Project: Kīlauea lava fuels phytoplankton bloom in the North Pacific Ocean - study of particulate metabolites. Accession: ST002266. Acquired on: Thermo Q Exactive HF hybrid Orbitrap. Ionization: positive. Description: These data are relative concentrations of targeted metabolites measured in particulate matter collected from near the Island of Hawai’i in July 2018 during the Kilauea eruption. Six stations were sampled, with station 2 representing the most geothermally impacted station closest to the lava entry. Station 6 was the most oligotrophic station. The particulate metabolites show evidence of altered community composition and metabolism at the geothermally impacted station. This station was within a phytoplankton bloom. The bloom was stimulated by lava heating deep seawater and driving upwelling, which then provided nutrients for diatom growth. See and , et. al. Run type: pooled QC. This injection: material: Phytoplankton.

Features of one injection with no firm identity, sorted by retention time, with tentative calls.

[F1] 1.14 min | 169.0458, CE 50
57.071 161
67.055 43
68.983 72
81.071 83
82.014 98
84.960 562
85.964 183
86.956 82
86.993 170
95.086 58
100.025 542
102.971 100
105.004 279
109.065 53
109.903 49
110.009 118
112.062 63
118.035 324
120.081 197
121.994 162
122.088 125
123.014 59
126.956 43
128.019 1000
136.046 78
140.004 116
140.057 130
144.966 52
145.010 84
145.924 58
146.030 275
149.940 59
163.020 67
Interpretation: Probably not a sample metabolite as such: magnesium adduct ion, MgC5H9N2O3+. This scan alone may not settle the call. The spectrum may be mixed.

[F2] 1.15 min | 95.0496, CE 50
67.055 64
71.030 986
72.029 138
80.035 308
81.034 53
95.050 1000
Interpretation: Formula: undetermined. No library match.

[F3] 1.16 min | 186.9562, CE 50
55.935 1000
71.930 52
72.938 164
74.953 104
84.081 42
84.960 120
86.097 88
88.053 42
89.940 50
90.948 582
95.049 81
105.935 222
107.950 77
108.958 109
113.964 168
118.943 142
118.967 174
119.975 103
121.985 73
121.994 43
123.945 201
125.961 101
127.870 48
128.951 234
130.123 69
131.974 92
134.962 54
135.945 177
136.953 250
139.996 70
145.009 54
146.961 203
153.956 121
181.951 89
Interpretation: Reads as inorganic or metal-containing ion.

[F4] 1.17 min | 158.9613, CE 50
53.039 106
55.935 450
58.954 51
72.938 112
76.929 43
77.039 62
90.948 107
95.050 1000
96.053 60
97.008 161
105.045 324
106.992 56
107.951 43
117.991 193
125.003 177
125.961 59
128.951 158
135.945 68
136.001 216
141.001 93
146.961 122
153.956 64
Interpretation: Precursor loses CH2O to 128.951. Formula: undetermined. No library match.

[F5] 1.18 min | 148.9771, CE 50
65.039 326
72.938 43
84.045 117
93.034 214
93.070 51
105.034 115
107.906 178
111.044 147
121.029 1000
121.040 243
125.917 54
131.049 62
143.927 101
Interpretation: Formula: undetermined. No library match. The spectrum may be mixed.

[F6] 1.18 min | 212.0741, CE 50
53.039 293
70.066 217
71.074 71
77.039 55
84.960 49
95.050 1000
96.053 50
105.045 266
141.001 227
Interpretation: [M+H]+ of C10H13NO2S; a weak lead is 1-(benzenesulfonyl)pyrrolidine, O=S(=O)(c1ccccc1)N1CCCC1 or something close to it.
Candidates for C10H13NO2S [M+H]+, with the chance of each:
  0.44 1-(benzenesulfonyl)pyrrolidine, O=S(=O)(c1ccccc1)N1CCCC1
  0.56 not listed
Peak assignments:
  53.039 C4H5+
  70.066 C4H8N+
  77.039 C6H5+
  95.050 C6H7O+
  141.001 C6H5O2S+ loss of C4H9N

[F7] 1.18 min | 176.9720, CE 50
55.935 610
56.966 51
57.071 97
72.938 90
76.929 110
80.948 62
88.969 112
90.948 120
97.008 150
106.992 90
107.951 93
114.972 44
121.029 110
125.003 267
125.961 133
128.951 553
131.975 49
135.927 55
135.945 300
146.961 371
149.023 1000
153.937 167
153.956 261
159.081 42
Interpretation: Reads as inorganic or metal-containing ion. The spectrum may be mixed.

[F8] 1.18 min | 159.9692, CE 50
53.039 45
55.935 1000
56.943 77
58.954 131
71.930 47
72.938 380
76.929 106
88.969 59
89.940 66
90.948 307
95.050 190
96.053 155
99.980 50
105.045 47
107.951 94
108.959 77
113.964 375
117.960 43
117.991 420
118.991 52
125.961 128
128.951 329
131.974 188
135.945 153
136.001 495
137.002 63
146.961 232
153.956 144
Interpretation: Reads as inorganic or metal-containing ion.

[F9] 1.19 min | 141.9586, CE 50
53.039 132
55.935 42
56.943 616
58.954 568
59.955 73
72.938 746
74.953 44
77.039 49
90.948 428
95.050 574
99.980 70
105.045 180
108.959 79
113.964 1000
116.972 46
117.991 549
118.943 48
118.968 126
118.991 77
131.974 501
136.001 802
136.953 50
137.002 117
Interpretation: Probably not a sample metabolite as such: iron adduct ion, FeC3H4NO2+. This scan alone may not settle the call. The spectrum may be mixed.

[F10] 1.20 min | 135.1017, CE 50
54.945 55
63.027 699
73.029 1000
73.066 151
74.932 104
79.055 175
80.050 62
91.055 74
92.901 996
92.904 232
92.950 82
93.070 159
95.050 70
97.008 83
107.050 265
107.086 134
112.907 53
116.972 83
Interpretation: C6H15O3+; most likely C6H14O3 as [M+H]+. No structure assigned. Much of the strong signal is not assigned to this ion.

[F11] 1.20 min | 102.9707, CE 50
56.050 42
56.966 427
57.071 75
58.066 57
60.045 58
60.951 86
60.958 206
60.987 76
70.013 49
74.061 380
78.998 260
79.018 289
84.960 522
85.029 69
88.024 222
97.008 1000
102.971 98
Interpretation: Precursor loses H2O to 84.960, CH2O2 to 56.966. Formula: undetermined. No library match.

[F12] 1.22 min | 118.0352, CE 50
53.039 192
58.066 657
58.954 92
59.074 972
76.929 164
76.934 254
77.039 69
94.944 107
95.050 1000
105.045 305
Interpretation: Formula: undetermined. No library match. The spectrum may be mixed.

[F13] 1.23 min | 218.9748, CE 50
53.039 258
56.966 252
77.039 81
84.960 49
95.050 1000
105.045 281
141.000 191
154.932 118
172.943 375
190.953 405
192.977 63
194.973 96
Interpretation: Reads as inorganic or metal-containing ion. This scan alone may not settle the call. The spectrum may be mixed.

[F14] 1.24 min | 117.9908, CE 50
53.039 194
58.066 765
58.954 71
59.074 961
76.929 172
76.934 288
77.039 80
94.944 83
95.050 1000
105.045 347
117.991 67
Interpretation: Formula: undetermined. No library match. The spectrum may be mixed.

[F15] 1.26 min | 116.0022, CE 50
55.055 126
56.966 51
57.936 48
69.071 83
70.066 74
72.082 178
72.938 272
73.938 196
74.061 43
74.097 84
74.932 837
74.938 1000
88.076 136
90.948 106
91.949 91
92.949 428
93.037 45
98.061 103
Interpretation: Reads as inorganic or metal-containing ion. The spectrum may be mixed.
